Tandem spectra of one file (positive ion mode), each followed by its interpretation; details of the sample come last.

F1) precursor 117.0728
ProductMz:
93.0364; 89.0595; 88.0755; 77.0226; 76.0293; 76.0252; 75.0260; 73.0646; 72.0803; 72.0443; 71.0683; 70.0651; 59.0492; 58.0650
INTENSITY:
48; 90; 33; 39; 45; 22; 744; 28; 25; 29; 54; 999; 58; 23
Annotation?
Neutral losses: C3H6 to 75.0260. Observed at 707 s.

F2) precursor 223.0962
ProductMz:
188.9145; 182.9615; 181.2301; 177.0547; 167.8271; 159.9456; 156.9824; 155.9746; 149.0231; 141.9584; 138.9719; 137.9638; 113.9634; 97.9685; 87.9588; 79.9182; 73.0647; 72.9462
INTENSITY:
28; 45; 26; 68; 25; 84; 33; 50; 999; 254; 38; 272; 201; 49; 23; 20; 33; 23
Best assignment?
[M+H]+ of C12H14O4; best candidate, uncertain: Diethyl phthalate, CCOC(=O)c1ccccc1C(=O)OCC. Class: Benzene and substituted derivatives. Estimated probability 0.62. Observed at 707 s.
Peak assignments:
m/z 177.0547 C10H9O3+ (C2H6O lost)
m/z 149.0231 C8H5O3+ (C4H10O lost)
Chance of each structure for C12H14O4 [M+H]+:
Diethyl phthalate, CCOC(=O)c1ccccc1C(=O)OCC (62%)
not listed (38%)

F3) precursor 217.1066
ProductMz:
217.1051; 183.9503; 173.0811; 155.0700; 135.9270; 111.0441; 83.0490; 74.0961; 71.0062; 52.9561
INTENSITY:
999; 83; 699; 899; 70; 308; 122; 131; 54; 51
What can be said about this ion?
Fragments with one fitting formula: 155.0700 C8H11O3+, 111.0441 C6H7O2+, 83.0490 C5H7O+, 74.0961 C4H12N+. Observed at 708 s.

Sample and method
Organisms in the study include: Aspergillaceae sp., Meruliaceae sp.
Acquired on: Q Exactive Plus
Extract: 50/50 methanol/water
Material: unwetted wood shavings
Data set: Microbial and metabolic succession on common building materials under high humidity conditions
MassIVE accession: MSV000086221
